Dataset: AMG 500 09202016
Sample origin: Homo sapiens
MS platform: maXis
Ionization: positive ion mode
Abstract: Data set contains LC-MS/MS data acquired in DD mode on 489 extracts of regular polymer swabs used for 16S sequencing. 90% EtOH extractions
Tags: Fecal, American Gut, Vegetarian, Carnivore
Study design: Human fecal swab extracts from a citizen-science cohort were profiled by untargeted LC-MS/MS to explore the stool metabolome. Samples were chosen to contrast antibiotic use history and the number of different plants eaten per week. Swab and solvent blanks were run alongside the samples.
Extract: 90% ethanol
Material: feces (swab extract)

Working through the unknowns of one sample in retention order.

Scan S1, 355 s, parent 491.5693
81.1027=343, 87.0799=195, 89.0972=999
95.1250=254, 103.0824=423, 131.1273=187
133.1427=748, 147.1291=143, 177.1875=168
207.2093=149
Small ions: 133.1427 C5H17N4+, 131.1273 C5H15N4+.

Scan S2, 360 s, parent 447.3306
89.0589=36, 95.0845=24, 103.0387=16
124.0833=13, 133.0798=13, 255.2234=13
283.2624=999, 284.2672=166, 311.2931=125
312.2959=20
[M+H]+ of C24H46O7; a weak lead is 2-[2-[2-(2-hexadecanoyloxyethoxy)ethoxy]ethoxy]acetic acid, CCCCCCCCCCCCCCCC(=O)OCCOCCOCCOCC(=O)O or something close to it. (p = 0.68).
Peak assignments: 283.2624 C18H35O2+ loss of C6H12O5; 311.2931 C20H39O2+ loss of C4H8O5
Ranked candidates for C24H46O7 [M+H]+: 68% 2-[2-[2-(2-hexadecanoyloxyethoxy)ethoxy]ethoxy]acetic acid, CCCCCCCCCCCCCCCC(=O)OCCOCCOCCOCC(=O)O; 32% other

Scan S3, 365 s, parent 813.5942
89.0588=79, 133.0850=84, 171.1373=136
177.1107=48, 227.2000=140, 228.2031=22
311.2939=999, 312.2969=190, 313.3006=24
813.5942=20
[M+H]+ of C42H84O14; a weak lead is CCCCCCCCCCCCCCCCCC(=O)OCCOCCOCCOCCOCCOCCOCCOCCOCCOCCOCCOCCO or something close to it. Likely class: Fatty Acyls. (p = 0.66).
Peak assignments: 89.0588 C4H9O2+; 133.0850 C6H13O3+; 171.1373 C10H19O2+; 177.1107 C8H17O4+; 227.2000 C14H27O2+; 311.2939 C20H39O2+; 813.5942 C42H85O14+ precursor
Ranked candidates for C42H84O14 [M+H]+: 66% CCCCCCCCCCCCCCCCCC(=O)OCCOCCOCCOCCOCCOCCOCCOCCOCCOCCOCCOCCO; 34% other

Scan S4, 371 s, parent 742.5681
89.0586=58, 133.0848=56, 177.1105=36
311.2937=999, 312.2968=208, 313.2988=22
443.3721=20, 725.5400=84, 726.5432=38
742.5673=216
[M+NH4]+ of C38H76O12; a weak lead is CCCCCCCCCCCCCCCCCC(=O)OCCOCCOCCOCCOCCOCCOCCOCCOCCOCCO or something close to it. Likely class: Fatty Acyls. (p = 0.69).
Peak assignments: 89.0586 C4H9O2+; 133.0848 C6H13O3+; 311.2937 C20H39O2+; 725.5400 C38H77O12+ loss of NH3; 742.5673 C38H80NO12+ precursor
Ranked candidates for C38H76O12 [M+NH4]+: 69% CCCCCCCCCCCCCCCCCC(=O)OCCOCCOCCOCCOCCOCCOCCOCCOCCOCCO; 31% other

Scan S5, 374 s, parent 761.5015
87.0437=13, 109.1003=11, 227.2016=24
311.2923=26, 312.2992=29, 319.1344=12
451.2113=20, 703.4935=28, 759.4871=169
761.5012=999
Tentative composition C38H74NaO13+.

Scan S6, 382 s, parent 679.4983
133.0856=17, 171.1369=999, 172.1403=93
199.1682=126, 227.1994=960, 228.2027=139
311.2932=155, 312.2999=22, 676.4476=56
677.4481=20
Likely CCCCCCCCCCCC(=O)OCCOCCOCCOCCOCCOCCOCCOCCOC(=O)CCCCCCC or a close isomer (C36H70O11, [M+H]+). (p = 0.74).
Peak assignments: 171.1369 C10H19O2+; 199.1682 C12H23O2+; 227.1994 C14H27O2+; 311.2932 C20H39O2+
Ranked candidates for C36H70O11 [M+H]+: 74% CCCCCCCCCCCC(=O)OCCOCCOCCOCCOCCOCCOCCOCCOC(=O)CCCCCCC; 26% other

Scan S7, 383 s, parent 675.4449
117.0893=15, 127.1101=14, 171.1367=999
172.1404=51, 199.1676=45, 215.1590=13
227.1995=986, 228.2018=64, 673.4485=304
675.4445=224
Tentative composition C34H66NaO11+. The selected precursor is its M+2 isotope peak. (p = 0.60)

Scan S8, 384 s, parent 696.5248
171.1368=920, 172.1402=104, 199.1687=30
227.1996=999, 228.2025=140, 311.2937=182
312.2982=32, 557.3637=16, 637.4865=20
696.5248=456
[M+NH4]+ of C36H70O11; a weak lead is CCCCCCCCCCCC(=O)OCCOCCOCCOCCOCCOCCOCCOCCOC(=O)CCCCCCC or something close to it. Likely class: Fatty Acyls. (p = 0.57).
Peak assignments: 171.1368 C10H19O2+; 227.1996 C14H27O2+; 311.2937 C20H39O2+; 696.5248 C36H74NO11+ precursor
Ranked candidates for C36H70O11 [M+NH4]+: 57% CCCCCCCCCCCC(=O)OCCOCCOCCOCCOCCOCCOCCOCCOC(=O)CCCCCCC; 13% CCCCCCCCCCCC(=O)OCCOCCOCCOCCOCCOCCOCCOCCOC(=O)C(CC)CCCC; 30% other

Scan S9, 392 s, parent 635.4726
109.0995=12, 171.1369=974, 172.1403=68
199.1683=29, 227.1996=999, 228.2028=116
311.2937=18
[M+H]+ of C34H66O10; a weak lead is CCCCCCCCCCCC(=O)OCCOCCOCCOCCOCCOCCOCCOC(=O)CCCCCCC or something close to it. (p = 0.69).
Peak assignments: 171.1369 C10H19O2+; 227.1996 C14H27O2+
Ranked candidates for C34H66O10 [M+H]+: 69% CCCCCCCCCCCC(=O)OCCOCCOCCOCCOCCOCCOCCOC(=O)CCCCCCC; 31% other

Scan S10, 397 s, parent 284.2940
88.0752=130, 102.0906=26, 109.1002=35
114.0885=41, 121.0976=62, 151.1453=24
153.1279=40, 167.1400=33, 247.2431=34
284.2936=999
C18H38NO+; most likely C18H37NO as [M+H]+. No structure assigned.

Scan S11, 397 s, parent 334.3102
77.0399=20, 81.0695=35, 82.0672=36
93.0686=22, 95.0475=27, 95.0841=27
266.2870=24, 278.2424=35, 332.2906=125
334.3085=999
Tentative composition C22H40NO+.

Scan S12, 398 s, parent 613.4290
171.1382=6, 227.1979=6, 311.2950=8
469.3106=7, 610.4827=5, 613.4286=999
Tentative composition C32H62NaO9+. This scan alone may not settle the call.

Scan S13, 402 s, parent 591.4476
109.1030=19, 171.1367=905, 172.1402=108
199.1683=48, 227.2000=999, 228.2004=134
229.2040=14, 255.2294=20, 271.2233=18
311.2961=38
Likely CCCCCCCCCCCC(=O)OCCOCCOCCOCCOCCOCCOC(=O)CCCCCCC or a close isomer (C32H62O9, [M+H]+). (p = 0.73).
Peak assignments: 171.1367 C10H19O2+; 199.1683 C12H23O2+; 227.2000 C14H27O2+
Ranked candidates for C32H62O9 [M+H]+: 73% CCCCCCCCCCCC(=O)OCCOCCOCCOCCOCCOCCOC(=O)CCCCCCC; 3% CCCCCCCCCCCC(=O)OCCOCCOCCOCCOCCOCCOC(=O)C(CC)CCCC; 24% other

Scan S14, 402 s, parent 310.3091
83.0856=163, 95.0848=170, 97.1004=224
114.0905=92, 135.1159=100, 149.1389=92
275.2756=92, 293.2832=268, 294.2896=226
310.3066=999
Likely the lipid FA 20:1 amide (C20H39NO, [M+H]+). (p = 0.75).
Peak assignments: 83.0856 C6H11+; 95.0848 C7H11+; 97.1004 C7H13+; 114.0905 C6H12NO+ loss of C14H28; 135.1159 C10H15+ loss of C10H25NO; 293.2832 C20H37O+ loss of NH3; 310.3066 C20H40NO+ precursor

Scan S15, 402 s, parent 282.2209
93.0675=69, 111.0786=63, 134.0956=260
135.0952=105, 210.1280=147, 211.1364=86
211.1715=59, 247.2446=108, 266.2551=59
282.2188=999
C20H28N+; most likely C20H27N as [M+H]+. No structure assigned.

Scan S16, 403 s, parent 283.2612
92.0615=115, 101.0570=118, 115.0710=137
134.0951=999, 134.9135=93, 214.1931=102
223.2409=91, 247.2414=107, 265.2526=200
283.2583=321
Ion formula C18H35O2+; adduct and structure open. This scan alone may not settle the call.

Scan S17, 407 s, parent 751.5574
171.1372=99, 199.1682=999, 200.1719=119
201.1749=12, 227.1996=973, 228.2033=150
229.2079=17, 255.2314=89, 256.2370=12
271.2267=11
Tentative composition C40H79O12+. This ion alone may not settle the call. (p = 0.53).
Peak assignments: 171.1372 C10H19O2+; 199.1682 C12H23O2+; 227.1996 C14H27O2+; 255.2314 C16H31O2+

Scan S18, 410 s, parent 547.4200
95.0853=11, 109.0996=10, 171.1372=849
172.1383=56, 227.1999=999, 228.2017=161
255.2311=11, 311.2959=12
[M+H]+ of C30H58O8; a weak lead is CCCCCCCCCCCC(=O)OCCOCCOCCOCCOCCOC(=O)CCCCCCC or something close to it. Likely class: Glycerolipids. (p = 0.70).
Peak assignments: 171.1372 C10H19O2+; 227.1999 C14H27O2+
Ranked candidates for C30H58O8 [M+H]+: 70% CCCCCCCCCCCC(=O)OCCOCCOCCOCCOCCOC(=O)CCCCCCC; 8% CCCCCCCCCCCC(=O)OCCOCCOCCOCCOCCOC(=O)C(CC)CCCC; 22% other

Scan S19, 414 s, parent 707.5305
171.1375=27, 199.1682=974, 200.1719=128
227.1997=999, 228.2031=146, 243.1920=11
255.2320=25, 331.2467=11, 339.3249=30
Likely CCCCCCCCCCCC(=O)OCCOCCOCCOCCOCCOCCOCCOCCOC(=O)CCCCCCCCC or a close isomer (C38H74O11, [M+H]+). Likely class: Glycerolipids. (p = 0.75).
Peak assignments: 199.1682 C12H23O2+; 227.1997 C14H27O2+
Ranked candidates for C38H74O11 [M+H]+: 75% CCCCCCCCCCCC(=O)OCCOCCOCCOCCOCCOCCOCCOCCOC(=O)CCCCCCCCC; 25% other

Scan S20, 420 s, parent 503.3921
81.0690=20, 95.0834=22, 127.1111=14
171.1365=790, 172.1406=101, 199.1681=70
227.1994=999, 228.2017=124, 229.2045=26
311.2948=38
[M+H]+ of C28H54O7; a weak lead is CCCCCCCCCCCC(=O)OCCOCCOCCOCCOC(=O)CCCCCCC or something close to it. (p = 0.67).
Peak assignments: 171.1365 C10H19O2+; 199.1681 C12H23O2+; 227.1994 C14H27O2+
Ranked candidates for C28H54O7 [M+H]+: 67% CCCCCCCCCCCC(=O)OCCOCCOCCOCCOC(=O)CCCCCCC; 33% other

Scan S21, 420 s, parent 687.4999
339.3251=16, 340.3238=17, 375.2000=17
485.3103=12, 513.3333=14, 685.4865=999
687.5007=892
Tentative composition C36H72NaO10+. This ion alone may not settle the call.

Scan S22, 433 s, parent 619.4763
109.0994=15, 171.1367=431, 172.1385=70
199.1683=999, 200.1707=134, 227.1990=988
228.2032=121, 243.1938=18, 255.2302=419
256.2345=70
Likely CCCCCCCCCCCC(=O)OCCOCCOCCOCCOCCOCCOC(=O)CCCCCCCCC or a close isomer (C34H66O9, [M+H]+). (p = 0.78).
Peak assignments: 171.1367 C10H19O2+; 199.1683 C12H23O2+; 227.1990 C14H27O2+; 255.2302 C16H31O2+

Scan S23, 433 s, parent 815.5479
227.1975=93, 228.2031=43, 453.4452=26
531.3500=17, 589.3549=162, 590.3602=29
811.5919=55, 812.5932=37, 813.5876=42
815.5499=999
No confident match or formula.

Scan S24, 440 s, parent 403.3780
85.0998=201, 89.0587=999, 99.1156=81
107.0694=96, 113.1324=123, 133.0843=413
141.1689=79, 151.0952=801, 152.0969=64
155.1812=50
[M+H]+ of C24H50O4; a weak lead is 2-[2-(2-octadecoxyethoxy)ethoxy]ethanol, CCCCCCCCCCCCCCCCCCOCCOCCOCCO or something close to it. Likely class: Organooxygen compounds. (p = 0.56).
Peak assignments: 85.0998 C6H13+; 99.1156 C7H15+; 107.0694 C4H11O3+; 113.1324 C8H17+; 151.0952 C6H15O4+
Ranked candidates for C24H50O4 [M+H]+: 56% 2-[2-(2-octadecoxyethoxy)ethoxy]ethanol, CCCCCCCCCCCCCCCCCCOCCOCCOCCO; 4% CC(C)CCCCCCCCCCCCCCCOCCOCCOCCO (in silico); 40% other

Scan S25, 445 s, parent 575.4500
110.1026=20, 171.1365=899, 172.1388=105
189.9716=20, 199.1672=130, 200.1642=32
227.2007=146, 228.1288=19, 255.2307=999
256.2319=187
Tentative composition C32H63O8+. (p = 0.64).
Peak assignments: 171.1365 C10H19O2+; 199.1672 C12H23O2+; 255.2307 C16H31O2+
Ranked candidates for C32H62O8 [M+H]+: 16% CCCCCCCCCCCCCC(=O)OCCOCCOCCOCCOCCOC(=O)CCCCCCC (in silico); 84% other

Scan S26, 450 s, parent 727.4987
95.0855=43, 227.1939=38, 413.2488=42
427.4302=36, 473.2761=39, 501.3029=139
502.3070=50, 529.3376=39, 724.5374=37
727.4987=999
Small ions: 95.0855 C7H11+.

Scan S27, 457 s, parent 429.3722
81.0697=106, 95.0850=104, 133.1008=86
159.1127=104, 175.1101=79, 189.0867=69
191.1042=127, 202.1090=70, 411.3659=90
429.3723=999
Tentative composition C29H49O2+.

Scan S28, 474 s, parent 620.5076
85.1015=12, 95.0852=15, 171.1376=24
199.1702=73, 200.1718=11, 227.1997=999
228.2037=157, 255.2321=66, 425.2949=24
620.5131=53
[M+NH4]+ of C34H66O8; a weak lead is CCCCCCCCCCCC(=O)OCCOCCOCCOCCOCCOC(=O)CCCCCCCCCCC or something close to it. Likely class: Fatty Acyls. (p = 0.57).
Peak assignments: 227.1997 C14H27O2+
Ranked candidates for C34H66O8 [M+NH4]+: 57% CCCCCCCCCCCC(=O)OCCOCCOCCOCCOCCOC(=O)CCCCCCCCCCC; 43% other

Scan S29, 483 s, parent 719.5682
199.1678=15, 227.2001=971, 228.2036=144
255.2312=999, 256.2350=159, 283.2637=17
Tentative composition C40H79O10+. This ion alone may not settle the call. (p = 0.69).
Peak assignments: 227.2001 C14H27O2+; 255.2312 C16H31O2+

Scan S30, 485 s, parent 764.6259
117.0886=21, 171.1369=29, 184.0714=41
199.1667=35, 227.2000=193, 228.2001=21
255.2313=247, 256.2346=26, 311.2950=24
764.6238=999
Tentative composition C42H86NO10+. This ion alone may not settle the call. (p = 0.51).
Peak assignments: 171.1369 C10H19O2+; 184.0714 C9H12O4+•; 199.1667 C12H23O2+; 227.2000 C14H27O2+; 255.2313 C16H31O2+; 764.6238 C42H86NO10+ precursor
